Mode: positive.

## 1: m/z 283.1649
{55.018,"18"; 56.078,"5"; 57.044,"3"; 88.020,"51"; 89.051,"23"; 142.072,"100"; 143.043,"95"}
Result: Ion formula probably C14H23N2O4+. This scan alone may not settle the call. Much of the strong signal is not assigned to this ion. Eluted at 2631 s.

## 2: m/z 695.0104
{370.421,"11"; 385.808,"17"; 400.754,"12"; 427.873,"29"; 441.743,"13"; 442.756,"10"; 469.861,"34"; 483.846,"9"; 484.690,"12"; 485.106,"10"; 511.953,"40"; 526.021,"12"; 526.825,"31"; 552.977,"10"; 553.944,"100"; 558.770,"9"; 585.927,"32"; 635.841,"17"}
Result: Likely inorganic or metal-containing ion. Eluted at 2631 s.

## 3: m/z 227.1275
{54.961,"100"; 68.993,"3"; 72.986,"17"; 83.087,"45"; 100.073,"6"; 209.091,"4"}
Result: Composition C12H19O4+; not identified further. This scan alone may not settle the call. Much of the strong signal is not assigned to this ion. Eluted at 2631 s.

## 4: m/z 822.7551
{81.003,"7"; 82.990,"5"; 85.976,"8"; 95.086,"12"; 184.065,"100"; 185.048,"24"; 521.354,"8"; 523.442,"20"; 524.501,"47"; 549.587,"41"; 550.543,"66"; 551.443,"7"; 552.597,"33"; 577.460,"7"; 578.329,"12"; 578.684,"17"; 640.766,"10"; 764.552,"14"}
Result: Ion formula probably C51H100NO6+. Eluted at 2632 s.

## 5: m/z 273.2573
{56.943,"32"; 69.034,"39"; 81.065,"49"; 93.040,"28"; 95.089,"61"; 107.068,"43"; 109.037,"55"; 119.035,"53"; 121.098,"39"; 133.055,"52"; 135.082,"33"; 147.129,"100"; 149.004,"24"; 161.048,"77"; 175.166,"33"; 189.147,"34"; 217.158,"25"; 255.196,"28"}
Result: No confident formula. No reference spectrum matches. Eluted at 2632 s.

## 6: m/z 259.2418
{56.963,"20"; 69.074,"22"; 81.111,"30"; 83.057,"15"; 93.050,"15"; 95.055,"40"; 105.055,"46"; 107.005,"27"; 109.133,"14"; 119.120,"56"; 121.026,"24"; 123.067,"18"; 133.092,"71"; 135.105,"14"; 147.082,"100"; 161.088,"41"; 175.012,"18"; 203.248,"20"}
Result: Composition C19H31+; not identified further. This scan alone may not settle the call. Much of the strong signal is not assigned to this ion. Eluted at 2631 s.

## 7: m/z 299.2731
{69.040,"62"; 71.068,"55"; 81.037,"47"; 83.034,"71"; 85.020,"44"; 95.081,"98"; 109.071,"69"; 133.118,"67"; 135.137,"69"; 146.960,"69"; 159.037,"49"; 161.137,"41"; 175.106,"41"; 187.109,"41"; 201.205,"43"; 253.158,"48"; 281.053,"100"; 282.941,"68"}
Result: No confident formula. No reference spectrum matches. Eluted at 2631 s.

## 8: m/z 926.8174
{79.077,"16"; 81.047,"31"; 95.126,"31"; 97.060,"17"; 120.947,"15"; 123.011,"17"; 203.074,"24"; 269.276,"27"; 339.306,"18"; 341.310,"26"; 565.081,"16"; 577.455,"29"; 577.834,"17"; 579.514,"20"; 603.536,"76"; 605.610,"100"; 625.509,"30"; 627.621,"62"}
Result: Composition C59H108NO6+; not identified further. Eluted at 2631 s.

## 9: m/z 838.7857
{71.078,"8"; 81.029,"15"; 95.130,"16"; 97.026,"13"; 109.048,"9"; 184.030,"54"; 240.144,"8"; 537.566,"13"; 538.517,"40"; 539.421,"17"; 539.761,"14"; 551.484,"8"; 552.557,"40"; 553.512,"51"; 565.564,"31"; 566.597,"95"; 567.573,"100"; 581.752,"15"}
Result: Ion formula probably C52H104NO6+. Eluted at 2632 s.

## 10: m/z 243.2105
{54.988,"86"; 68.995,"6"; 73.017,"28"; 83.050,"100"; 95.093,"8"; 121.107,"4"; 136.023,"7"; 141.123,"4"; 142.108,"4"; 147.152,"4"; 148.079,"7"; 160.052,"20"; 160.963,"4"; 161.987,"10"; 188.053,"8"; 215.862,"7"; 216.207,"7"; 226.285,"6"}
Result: Ion formula probably C18H27+. This scan alone may not settle the call. Much of the strong signal is not assigned to this ion. Eluted at 2631 s.

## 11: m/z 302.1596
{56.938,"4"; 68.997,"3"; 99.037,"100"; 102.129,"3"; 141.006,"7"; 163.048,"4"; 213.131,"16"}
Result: Ion formula probably C14H24NO6+. This scan alone may not settle the call. Much of the strong signal is not assigned to this ion. Eluted at 2631 s.

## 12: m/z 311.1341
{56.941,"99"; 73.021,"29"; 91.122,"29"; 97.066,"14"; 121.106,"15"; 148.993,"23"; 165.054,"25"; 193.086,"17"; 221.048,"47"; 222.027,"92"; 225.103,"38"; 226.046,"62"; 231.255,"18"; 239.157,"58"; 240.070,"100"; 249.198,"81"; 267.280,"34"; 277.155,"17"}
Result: Likely siloxane background ion. This scan alone may not settle the call. Eluted at 2631 s.

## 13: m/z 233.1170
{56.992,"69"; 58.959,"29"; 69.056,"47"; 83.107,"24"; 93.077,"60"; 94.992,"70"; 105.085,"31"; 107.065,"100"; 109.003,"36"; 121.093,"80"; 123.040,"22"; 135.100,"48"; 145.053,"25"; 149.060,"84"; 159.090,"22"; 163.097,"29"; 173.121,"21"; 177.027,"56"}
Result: No confident formula. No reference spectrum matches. Eluted at 2633 s.

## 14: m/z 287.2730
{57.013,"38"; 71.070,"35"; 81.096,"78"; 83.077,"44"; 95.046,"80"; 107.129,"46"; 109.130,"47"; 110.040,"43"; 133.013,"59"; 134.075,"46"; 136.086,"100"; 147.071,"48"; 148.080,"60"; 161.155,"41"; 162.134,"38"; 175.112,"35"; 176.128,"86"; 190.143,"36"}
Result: Composition C21H35+; not identified further. This scan alone may not settle the call. Much of the strong signal is not assigned to this ion. Eluted at 2631 s.

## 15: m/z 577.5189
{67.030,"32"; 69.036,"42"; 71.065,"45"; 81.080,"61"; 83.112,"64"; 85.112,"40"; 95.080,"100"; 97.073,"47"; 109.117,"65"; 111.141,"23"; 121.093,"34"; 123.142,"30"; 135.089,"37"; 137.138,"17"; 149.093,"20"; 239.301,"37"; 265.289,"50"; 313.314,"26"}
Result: Composition C37H69O4+; not identified further. This scan alone may not settle the call. Eluted at 2632 s.

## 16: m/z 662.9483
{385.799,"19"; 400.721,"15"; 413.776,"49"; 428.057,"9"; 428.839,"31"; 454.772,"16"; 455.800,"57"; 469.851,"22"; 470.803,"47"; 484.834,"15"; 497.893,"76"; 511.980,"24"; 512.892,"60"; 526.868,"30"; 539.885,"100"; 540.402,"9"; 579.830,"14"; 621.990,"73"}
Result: Likely inorganic or metal-containing ion. Eluted at 2631 s.

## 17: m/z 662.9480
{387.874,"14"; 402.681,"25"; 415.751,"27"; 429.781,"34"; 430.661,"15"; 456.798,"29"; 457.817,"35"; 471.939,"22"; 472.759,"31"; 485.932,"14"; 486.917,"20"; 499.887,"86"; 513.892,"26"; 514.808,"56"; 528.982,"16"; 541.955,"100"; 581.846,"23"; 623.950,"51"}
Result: Likely inorganic or metal-containing ion. Eluted at 2632 s.

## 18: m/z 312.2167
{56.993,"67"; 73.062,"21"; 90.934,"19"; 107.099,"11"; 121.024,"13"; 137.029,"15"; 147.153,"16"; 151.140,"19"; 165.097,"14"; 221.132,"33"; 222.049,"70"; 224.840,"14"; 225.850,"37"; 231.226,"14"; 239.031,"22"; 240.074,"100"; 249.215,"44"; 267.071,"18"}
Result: Ion formula probably C17H30NO4+. Much of the strong signal is not assigned to this ion. Eluted at 2631 s.

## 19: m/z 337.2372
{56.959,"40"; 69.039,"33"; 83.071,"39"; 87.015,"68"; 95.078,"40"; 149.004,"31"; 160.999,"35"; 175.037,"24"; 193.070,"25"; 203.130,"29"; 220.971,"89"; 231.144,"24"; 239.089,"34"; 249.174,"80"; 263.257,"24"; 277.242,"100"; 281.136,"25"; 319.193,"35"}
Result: Ion formula probably C20H33O4+. Much of the strong signal is not assigned to this ion. Eluted at 2632 s.

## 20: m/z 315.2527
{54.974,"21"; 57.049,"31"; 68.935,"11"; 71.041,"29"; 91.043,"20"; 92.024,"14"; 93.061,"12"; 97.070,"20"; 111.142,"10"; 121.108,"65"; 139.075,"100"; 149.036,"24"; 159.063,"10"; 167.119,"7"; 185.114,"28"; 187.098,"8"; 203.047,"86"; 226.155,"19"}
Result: Ion formula probably C18H35O4+. Much of the strong signal is not assigned to this ion. Eluted at 2631 s.

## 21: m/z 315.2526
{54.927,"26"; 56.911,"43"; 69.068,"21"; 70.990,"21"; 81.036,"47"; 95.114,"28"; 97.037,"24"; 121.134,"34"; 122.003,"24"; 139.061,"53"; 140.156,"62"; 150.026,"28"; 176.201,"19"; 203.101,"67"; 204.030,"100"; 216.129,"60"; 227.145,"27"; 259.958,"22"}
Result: Composition C18H35O4+; not identified further. This scan alone may not settle the call. Much of the strong signal is not assigned to this ion. Eluted at 2633 s.

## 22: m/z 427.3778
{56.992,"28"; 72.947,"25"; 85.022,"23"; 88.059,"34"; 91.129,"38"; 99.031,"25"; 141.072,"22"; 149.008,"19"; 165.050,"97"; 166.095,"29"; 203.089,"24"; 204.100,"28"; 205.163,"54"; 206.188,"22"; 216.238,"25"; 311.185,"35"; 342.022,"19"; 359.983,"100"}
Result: Composition C26H51O4+; not identified further. This scan alone may not settle the call. Much of the strong signal is not assigned to this ion. Eluted at 2633 s.

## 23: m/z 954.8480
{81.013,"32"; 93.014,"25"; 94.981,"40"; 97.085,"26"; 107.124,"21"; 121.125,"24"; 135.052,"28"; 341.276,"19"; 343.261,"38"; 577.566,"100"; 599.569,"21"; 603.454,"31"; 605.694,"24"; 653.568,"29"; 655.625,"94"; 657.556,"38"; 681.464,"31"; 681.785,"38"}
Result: Composition C61H112NO6+; not identified further. Eluted at 2633 s.

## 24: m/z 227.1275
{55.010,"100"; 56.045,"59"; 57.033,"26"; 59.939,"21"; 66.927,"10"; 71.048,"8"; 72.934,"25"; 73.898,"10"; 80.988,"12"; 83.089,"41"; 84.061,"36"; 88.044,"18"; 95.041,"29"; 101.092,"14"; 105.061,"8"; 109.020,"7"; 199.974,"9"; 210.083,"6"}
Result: Ion formula probably C12H19O4+. This scan alone may not settle the call. Much of the strong signal is not assigned to this ion. Eluted at 2632 s.

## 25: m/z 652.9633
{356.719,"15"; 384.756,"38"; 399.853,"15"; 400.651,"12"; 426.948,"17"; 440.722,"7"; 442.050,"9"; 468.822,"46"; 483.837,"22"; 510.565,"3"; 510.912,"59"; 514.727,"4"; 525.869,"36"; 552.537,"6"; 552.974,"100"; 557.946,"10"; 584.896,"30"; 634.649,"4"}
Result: Likely inorganic or metal-containing ion. Eluted at 2632 s.

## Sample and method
Organism: Homo sapiens
MS platform: Orbitrap Eclipse
Sample: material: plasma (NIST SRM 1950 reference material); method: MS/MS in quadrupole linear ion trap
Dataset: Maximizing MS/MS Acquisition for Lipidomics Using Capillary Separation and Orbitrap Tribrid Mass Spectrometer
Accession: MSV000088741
